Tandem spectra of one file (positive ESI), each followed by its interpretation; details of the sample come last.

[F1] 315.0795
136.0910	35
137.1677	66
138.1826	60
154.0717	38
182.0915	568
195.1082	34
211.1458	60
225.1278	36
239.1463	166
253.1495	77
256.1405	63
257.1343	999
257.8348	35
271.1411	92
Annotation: The ion is C10H16N2NaO8+. A better scan would help confirm this. Some main peaks are unassigned, so the spectrum may be mixed. Observed at 3.6 min.

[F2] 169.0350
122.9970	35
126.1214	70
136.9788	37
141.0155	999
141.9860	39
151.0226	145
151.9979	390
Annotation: [M+H]+ of C5H4N4O3, probably Uric acid, O=c1[nH]c(=O)c2[nH]c(O)nc2[nH]1. Likely class: Imidazopyrimidines. A better scan would help confirm this. Observed at 3.4 min.
Possible structures for C5H4N4O3 [M+H]+ (probability): Uric acid, O=c1[nH]c(=O)c2[nH]c(O)nc2[nH]1 0.82; 2,4-dihydro-1H-pyrazolo[4,3-d]pyrimidine-3,5,7-trione, O=c1[nH]c(=O)c2[nH][nH]c(=O)c2[nH]1 0.03; something else 0.15

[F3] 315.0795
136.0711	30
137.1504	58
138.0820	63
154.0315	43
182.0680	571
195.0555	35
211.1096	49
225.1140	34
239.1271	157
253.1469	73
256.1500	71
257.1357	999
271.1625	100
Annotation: Best ion formula, uncertain: C10H16N2NaO8+. A better scan would help confirm this. Some main peaks are unassigned, so the spectrum may be mixed. Observed at 3.5 min.

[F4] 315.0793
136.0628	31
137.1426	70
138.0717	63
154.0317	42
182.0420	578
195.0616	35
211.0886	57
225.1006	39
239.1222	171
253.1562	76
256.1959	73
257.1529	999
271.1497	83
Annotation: Best ion formula, uncertain: C10H16N2NaO8+. A better scan would help confirm this. Some main peaks are unassigned, so the spectrum may be mixed. Observed at 3.4 min.

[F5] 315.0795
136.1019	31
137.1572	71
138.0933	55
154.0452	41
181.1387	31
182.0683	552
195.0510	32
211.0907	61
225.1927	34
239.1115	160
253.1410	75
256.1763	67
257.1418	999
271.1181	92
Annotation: Best ion formula, uncertain: C10H16N2NaO8+. A better scan would help confirm this. Some main peaks are unassigned, so the spectrum may be mixed. Observed at 3.5 min.

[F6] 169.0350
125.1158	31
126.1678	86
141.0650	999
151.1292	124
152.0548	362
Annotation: The ion is C5H5N4O3+. A better scan would help confirm this. Some main peaks are unassigned, so the spectrum may be mixed. Observed at 3.4 min.

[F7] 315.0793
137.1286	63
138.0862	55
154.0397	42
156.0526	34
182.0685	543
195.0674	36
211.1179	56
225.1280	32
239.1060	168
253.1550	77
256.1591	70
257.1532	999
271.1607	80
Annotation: Best ion formula, uncertain: C10H16N2NaO8+. A better scan would help confirm this. Some main peaks are unassigned, so the spectrum may be mixed. Observed at 3.4 min.

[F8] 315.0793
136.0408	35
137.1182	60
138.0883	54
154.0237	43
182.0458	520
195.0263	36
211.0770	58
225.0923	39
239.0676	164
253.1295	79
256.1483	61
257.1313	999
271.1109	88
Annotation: Best ion formula, uncertain: C10H16N2NaO8+. A better scan would help confirm this. Some main peaks are unassigned, so the spectrum may be mixed. Observed at 3.5 min.

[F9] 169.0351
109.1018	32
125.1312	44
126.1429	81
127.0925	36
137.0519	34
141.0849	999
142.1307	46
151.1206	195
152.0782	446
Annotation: The ion is C5H5N4O3+. A better scan would help confirm this. Some main peaks are unassigned, so the spectrum may be mixed. Observed at 3.4 min.

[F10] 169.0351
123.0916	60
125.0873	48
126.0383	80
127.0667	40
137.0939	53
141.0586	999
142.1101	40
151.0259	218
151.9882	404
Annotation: Best ion formula, uncertain: C5H5N4O3+. A better scan would help confirm this. Some main peaks are unassigned, so the spectrum may be mixed. Observed at 3.5 min.

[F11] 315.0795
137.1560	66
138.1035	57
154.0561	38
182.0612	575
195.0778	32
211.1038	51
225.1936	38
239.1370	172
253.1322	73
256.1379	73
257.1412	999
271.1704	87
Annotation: The ion is C10H16N2NaO8+. A better scan would help confirm this. Some main peaks are unassigned, so the spectrum may be mixed. Observed at 3.6 min.

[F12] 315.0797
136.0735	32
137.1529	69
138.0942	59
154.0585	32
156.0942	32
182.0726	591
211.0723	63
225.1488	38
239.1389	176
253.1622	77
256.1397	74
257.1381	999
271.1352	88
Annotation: Best ion formula, uncertain: C10H16N2NaO8+. A better scan would help confirm this. Some main peaks are unassigned, so the spectrum may be mixed. Observed at 3.5 min.

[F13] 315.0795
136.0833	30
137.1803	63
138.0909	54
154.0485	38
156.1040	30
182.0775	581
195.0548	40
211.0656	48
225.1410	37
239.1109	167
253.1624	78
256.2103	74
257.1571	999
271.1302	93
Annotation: The ion is C10H16N2NaO8+. A better scan would help confirm this. Some main peaks are unassigned, so the spectrum may be mixed. Observed at 3.5 min.

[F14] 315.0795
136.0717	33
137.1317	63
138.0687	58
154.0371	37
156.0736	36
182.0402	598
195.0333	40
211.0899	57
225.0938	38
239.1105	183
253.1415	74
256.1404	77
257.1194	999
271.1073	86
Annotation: Best ion formula, uncertain: C10H16N2NaO8+. Some main peaks are unassigned, so the spectrum may be mixed. Observed at 3.4 min.

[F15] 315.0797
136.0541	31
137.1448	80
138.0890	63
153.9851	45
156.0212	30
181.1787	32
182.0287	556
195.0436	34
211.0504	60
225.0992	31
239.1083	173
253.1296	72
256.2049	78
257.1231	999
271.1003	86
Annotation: Best ion formula, uncertain: C10H16N2NaO8+. A better scan would help confirm this. Some main peaks are unassigned, so the spectrum may be mixed. Observed at 3.5 min.

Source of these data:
Sample origin: Homo sapiens
Acquired on: LTQ Orbitrap Velos (Thermo Scientific)
Preparation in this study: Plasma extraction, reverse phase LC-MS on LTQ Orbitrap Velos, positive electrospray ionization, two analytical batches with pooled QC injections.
Material: maternal plasma
Data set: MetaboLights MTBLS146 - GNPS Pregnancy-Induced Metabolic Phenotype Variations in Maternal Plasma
Tags: Homo sapiens
